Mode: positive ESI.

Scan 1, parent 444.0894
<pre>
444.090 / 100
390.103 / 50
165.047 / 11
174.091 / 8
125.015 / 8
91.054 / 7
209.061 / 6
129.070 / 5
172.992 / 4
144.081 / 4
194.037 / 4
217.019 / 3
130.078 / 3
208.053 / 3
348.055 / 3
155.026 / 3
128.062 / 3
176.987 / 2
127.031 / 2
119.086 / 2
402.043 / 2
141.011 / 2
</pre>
Ion formula probably C21H25Cl3NO3+. (p = 0.63). RT = 6.1 min.
Fragment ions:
- 444.090 C21H25Cl3NO3+ (precursor)
- 402.043 C18H19Cl3NO3+ (C3H6 lost)
- 390.103 C21H22Cl2NO2+ (H3ClO lost)
- 348.055 C18H16Cl2NO2+ (C3H9ClO lost)
- 217.019 C10H11Cl2O+
- 209.061 C14H9O2+
- 208.053 C11H11ClNO+
- 194.037 C10H9ClNO+
- 176.987 C7H7Cl2O+
- 174.091 C11H12NO+
- 172.992 C8H7Cl2+
- 165.047 C10H10Cl+
- 155.026 C8H8ClO+
- 144.081 C10H10N+
- 141.011 C7H6ClO+
- 129.070 C10H9+
- 127.031 C7H8Cl+
- 125.015 C7H6Cl+
- 119.086 C9H11+
- 91.054 C7H7+

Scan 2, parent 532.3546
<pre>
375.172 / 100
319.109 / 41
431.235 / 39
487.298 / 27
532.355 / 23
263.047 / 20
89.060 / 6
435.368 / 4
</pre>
Ion formula probably C24H54NO9S+. This scan alone may not settle the call. RT = 6.1 min

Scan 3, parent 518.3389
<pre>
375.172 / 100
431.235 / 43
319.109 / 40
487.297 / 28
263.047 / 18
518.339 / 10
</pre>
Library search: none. Candidate ion formulas, none certain: C30H49NO4P+ 0.31. Losses from the precursor: CH5N to 487.297. RT = 6.1 min

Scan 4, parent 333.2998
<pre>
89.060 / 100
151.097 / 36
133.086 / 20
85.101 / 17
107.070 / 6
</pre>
[M+H]+ of C19H40O4; a weak lead is 2-[2-(2-tridecoxyethoxy)ethoxy]ethanol, CCCCCCCCCCCCCOCCOCCOCCO or something close to it. Class: Organooxygen compounds. (p = 0.62). RT = 6.2 min.
Chance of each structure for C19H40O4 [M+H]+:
- 2-[2-(2-tridecoxyethoxy)ethoxy]ethanol, CCCCCCCCCCCCCOCCOCCOCCO, p=0.62
- 2-[2-[2-(11-methyldodecoxy)ethoxy]ethoxy]ethanol, CC(C)CCCCCCCCCCOCCOCCOCCO, p=0.04
- none of these, p=0.34
Fragment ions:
- 151.097 C6H15O4+
- 107.070 C4H11O3+
- 85.101 C6H13+

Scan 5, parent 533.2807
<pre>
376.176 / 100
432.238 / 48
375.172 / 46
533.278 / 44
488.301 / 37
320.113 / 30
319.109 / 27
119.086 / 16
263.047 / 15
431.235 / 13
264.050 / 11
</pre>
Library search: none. Candidate ion formulas, none certain: C30H42N2NaO3S+ 0.08. By mass alone: 119.086 C9H11+. RT = 6.2 min

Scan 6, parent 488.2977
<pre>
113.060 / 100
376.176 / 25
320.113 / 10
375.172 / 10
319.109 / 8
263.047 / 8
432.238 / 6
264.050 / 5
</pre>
Ion formula probably C26H43NNaO6+. This ion alone may not settle the call. (p = 0.68). RT = 6.2 min.
Fragment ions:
- 113.060 C6H9O2+

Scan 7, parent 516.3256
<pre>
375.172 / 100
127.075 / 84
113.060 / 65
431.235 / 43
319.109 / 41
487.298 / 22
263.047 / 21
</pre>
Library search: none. No formula scored well. By mass alone: 127.075 C7H11O2+, 113.060 C6H9O2+. RT = 6.2 min

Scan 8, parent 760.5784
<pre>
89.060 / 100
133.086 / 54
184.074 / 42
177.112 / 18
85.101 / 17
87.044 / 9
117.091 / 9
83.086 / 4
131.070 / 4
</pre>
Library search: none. No formula scored well. By mass alone: 133.086 C6H13O3+, 117.091 C6H13O2+, 89.060 C4H9O2+, 87.044 C4H7O2+, 85.101 C6H13+. Often a marker: 133.086 (polyethylene glycol unit), 89.060 (polyethylene glycol unit); isomers are possible. RT = 6.3 min

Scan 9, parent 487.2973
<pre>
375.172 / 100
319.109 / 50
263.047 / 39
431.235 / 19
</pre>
Tentatively CC(C)(C)c1cc2c(c(C(C)(C)C)c1)OP(=O)(O)Oc1c(cc(C(C)(C)C)cc1C(C)(C)C)C2 (C29H43O4P, [M+H]+). Class: Organic phosphoric acids and derivatives. (p = 0.54). RT = 6.3 min.
Chance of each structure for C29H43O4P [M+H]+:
- CC(C)(C)c1cc2c(c(C(C)(C)C)c1)OP(=O)(O)Oc1c(cc(C(C)(C)C)cc1C(C)(C)C)C2, p=0.54
- CC(C)(C)c1ccc2c(C(C)(C)C)c1Cc1c(C(C)(C)C)ccc(c1C(C)(C)C)OP(=O)(O)O2, p=0.04
- COP1(=O)Oc2c(cc(C(C)(C)C)cc2C(C)(C)C)-c2cc(C(C)(C)C)cc(C(C)(C)C)c2O1, p=0.04
- CC(C)(C)c1cc2c(c(C(C)(C)C)c1)Cc1c(cc(C(C)(C)C)cc1C(C)(C)C)OP(=O)(O)O2, p=0.04
- none of these, p=0.34
Fragment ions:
- 431.235 C25H36O4P+ (C4H8 lost)
- 375.172 C21H28O4P+
- 319.109 C17H20O4P+
- 263.047 C13H12O4P+

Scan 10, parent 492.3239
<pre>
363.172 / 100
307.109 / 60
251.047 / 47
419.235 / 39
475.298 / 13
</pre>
Tentatively bis(2,4-ditert-butylphenyl) hydrogen phosphate, CC(C)(C)c1ccc(OP(=O)(O)Oc2ccc(C(C)(C)C)cc2C(C)(C)C)c(C(C)(C)C)c1 (C28H43O4P, [M+NH4]+). (p = 0.64). RT = 6.3 min.
Chance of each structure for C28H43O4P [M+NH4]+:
- bis(2,4-ditert-butylphenyl) hydrogen phosphate, CC(C)(C)c1ccc(OP(=O)(O)Oc2ccc(C(C)(C)C)cc2C(C)(C)C)c(C(C)(C)C)c1, p=0.64
- bis(2,6-ditert-butylphenyl) hydrogen phosphate, CC(C)(C)c1cccc(C(C)(C)C)c1OP(=O)(O)Oc1c(C(C)(C)C)cccc1C(C)(C)C, p=0.04
- bis(3,5-ditert-butylphenyl) hydrogen phosphate, CC(C)(C)c1cc(OP(=O)(O)Oc2cc(C(C)(C)C)cc(C(C)(C)C)c2)cc(C(C)(C)C)c1, p=0.03
- none of these, p=0.29
Fragment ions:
- 475.298 C28H44O4P+ (NH3 lost)
- 419.235 C24H36O4P+ (C4H11N lost)
- 363.172 C20H28O4P+
- 307.109 C16H20O4P+
- 251.047 C12H12O4P+

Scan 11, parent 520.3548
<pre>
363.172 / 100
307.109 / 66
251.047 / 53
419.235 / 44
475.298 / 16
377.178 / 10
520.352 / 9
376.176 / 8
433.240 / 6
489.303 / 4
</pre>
Tentatively bis(2,4-ditert-butylphenyl) ethyl phosphate, CCOP(=O)(Oc1ccc(C(C)(C)C)cc1C(C)(C)C)Oc1ccc(C(C)(C)C)cc1C(C)(C)C (C30H47O4P, [M+NH4]+). (p = 0.64). RT = 6.3 min.
Chance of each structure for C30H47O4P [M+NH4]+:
- bis(2,4-ditert-butylphenyl) ethyl phosphate, CCOP(=O)(Oc1ccc(C(C)(C)C)cc1C(C)(C)C)Oc1ccc(C(C)(C)C)cc1C(C)(C)C, p=0.64
- none of these, p=0.36
Fragment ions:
- 520.352 C30H51NO4P+ (precursor)
- 475.298 C28H44O4P+ (C2H7N lost)
- 419.235 C24H36O4P+
- 363.172 C20H28O4P+
- 307.109 C16H20O4P+
- 251.047 C12H12O4P+

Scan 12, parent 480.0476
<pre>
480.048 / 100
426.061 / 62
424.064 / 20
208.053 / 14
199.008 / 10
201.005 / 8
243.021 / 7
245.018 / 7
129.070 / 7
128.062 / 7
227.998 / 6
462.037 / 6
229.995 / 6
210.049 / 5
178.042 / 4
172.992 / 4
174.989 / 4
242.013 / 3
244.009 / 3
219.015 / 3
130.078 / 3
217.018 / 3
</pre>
Likely metal adduct ion. (p = 0.51). RT = 6.3 min

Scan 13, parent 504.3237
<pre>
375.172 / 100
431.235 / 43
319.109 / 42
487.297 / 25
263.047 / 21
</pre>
Tentatively CC(C)(C)c1cc2c(c(C(C)(C)C)c1)OP(=O)(O)Oc1c(cc(C(C)(C)C)cc1C(C)(C)C)C2 (C29H43O4P, [M+NH4]+). (p = 0.63). RT = 6.3 min.
Chance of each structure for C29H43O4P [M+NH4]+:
- CC(C)(C)c1cc2c(c(C(C)(C)C)c1)OP(=O)(O)Oc1c(cc(C(C)(C)C)cc1C(C)(C)C)C2, p=0.63
- none of these, p=0.37
Fragment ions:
- 487.297 C29H44O4P+ (NH3 lost)
- 431.235 C25H36O4P+ (C4H11N lost)
- 375.172 C21H28O4P+
- 319.109 C17H20O4P+
- 263.047 C13H12O4P+

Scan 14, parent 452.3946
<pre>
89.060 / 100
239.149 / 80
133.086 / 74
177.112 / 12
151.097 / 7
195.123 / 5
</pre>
Likely CCCCCCCCCCCCCCOCCOCCOCCOCCOCCO or a close isomer (C24H50O6, [M+NH4]+). (p = 0.75). RT = 6.3 min.
Chance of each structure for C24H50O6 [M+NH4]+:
- CCCCCCCCCCCCCCOCCOCCOCCOCCOCCO, p=0.75
- none of these, p=0.25
Fragment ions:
- 239.149 C10H23O6+
- 195.123 C8H19O5+
- 151.097 C6H15O4+

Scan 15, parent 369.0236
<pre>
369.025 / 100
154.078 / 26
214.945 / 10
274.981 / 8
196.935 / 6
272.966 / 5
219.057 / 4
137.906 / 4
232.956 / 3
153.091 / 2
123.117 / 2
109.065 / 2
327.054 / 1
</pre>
Likely inorganic or metal-containing ion. (p = 0.80). RT = 6.4 min

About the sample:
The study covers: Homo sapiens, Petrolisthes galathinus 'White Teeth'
Mass spectrometer: Q Exactive
Extract: methanol-water (1:1)
Method: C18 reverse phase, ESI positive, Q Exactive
Dataset: phase2 1000 teeth
